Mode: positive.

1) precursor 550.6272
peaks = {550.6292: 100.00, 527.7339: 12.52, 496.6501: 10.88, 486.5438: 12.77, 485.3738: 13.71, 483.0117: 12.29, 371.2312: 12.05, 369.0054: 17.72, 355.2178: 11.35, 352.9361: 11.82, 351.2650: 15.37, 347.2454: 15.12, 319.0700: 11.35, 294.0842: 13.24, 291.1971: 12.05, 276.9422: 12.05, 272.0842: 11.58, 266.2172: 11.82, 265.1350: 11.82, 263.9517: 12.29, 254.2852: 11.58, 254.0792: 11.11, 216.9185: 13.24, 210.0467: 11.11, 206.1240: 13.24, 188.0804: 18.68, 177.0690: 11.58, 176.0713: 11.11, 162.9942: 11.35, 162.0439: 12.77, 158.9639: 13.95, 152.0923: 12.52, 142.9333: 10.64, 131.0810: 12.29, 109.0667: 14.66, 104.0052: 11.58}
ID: Ion formula probably C38H80N+. Much of the strong signal is not assigned to this ion. tR 11.0 min.

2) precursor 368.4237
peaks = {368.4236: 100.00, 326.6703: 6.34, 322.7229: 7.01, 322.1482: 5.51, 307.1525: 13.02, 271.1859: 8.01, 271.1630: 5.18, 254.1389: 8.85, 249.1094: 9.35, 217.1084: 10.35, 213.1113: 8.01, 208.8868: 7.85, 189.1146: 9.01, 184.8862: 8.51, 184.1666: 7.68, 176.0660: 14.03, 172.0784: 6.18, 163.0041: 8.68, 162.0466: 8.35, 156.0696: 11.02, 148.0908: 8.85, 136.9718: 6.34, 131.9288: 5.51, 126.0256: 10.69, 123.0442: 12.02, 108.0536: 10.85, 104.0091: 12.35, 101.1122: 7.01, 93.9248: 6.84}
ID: Ion formula probably C25H54N+. A better scan would help confirm this. tR 11.0 min.

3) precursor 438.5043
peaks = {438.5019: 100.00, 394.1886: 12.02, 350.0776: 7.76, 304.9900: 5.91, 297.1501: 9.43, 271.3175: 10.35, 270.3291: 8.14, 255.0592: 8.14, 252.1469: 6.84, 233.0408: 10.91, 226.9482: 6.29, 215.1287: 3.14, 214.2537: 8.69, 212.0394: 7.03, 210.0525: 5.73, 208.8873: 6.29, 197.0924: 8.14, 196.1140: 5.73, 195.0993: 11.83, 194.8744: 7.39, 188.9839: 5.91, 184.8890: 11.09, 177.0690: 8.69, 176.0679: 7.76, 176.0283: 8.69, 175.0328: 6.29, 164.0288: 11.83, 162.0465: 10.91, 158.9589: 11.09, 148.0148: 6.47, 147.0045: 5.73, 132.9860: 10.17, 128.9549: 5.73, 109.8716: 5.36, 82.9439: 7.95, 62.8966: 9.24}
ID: Ion formula probably C30H64N+. A better scan would help confirm this. tR 11.4 min.

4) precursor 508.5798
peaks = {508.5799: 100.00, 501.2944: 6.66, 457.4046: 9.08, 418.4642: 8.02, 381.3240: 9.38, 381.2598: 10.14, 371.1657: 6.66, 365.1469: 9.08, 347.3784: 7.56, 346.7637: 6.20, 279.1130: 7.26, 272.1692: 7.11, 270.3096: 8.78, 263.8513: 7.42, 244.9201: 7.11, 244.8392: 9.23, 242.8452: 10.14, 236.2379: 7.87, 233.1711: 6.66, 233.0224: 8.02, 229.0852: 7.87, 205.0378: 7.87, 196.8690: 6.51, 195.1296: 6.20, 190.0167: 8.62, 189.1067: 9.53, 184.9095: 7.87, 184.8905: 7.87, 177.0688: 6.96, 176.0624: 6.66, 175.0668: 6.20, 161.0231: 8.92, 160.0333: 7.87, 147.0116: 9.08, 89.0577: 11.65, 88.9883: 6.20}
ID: Ion formula probably C35H74N+. A better scan would help confirm this. tR 11.4 min.

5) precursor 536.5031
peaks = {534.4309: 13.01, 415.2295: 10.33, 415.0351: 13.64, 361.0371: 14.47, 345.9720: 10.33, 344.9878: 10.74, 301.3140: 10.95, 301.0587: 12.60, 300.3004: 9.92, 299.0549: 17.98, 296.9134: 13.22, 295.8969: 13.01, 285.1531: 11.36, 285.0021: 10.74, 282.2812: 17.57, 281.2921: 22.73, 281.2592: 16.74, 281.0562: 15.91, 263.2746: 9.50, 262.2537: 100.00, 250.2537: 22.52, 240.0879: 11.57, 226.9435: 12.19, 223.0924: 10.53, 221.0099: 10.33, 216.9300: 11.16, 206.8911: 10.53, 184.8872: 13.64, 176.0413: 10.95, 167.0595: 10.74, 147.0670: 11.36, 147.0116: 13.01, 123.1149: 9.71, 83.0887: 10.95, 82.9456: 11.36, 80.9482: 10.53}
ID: Tentatively the lipid Cer 34:2;O2 (C34H65NO3, [M+H]+). Much of the strong signal is not assigned to this ion. tR 11.4 min.

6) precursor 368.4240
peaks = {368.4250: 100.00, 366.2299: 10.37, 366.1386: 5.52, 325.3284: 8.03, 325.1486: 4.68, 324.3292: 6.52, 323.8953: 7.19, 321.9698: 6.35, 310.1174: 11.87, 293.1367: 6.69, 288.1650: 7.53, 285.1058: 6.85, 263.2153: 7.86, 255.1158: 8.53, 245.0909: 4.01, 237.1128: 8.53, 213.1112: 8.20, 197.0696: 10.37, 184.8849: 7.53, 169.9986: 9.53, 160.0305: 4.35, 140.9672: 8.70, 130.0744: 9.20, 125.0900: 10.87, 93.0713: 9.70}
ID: Ion formula probably C25H54N+. A better scan would help confirm this. tR 11.4 min.

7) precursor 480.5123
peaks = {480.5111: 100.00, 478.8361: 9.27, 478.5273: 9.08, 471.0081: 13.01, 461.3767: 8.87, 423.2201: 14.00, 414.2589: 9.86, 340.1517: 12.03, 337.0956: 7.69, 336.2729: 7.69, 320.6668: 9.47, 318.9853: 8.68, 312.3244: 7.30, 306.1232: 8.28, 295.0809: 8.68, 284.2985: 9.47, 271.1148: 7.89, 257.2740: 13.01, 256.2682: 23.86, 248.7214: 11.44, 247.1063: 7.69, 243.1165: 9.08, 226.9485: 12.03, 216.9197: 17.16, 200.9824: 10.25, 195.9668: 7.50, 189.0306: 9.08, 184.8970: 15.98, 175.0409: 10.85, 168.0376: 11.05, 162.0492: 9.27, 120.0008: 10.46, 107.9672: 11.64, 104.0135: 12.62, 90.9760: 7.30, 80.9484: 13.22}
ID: Ion formula probably C32H66NO+. A better scan would help confirm this. Much of the strong signal is not assigned to this ion. tR 11.6 min.

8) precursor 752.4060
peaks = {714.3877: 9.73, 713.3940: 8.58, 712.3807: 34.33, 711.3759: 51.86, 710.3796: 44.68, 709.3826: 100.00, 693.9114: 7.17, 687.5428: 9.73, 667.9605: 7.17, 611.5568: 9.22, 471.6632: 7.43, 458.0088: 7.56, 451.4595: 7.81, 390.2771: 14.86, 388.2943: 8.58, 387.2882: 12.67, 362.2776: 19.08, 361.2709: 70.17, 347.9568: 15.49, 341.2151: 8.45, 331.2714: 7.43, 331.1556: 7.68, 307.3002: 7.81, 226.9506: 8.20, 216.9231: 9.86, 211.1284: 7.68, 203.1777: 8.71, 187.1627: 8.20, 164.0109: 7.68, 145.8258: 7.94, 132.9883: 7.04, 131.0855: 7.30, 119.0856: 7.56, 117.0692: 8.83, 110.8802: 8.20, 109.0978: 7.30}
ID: Low-mass fragments fit 131.0855 C10H11+, 119.0856 C9H11+, 117.0692 C9H9+. No confident formula. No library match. tR 11.7 min.

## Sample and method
Organism or sample type: Homo sapiens
Mass spectrometer: maXis
Study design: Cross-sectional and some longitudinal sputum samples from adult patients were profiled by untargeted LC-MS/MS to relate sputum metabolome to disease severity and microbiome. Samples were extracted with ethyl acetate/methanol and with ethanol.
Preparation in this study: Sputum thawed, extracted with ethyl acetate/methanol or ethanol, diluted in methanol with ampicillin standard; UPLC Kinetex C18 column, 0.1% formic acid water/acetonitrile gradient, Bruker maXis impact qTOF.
Method: C18 reversed-phase, positive ESI, maXis qTOF
Material: sputum
Data set: Cross Sectional CF Sputum Samples
Keywords: cystic fibrosis, sputum
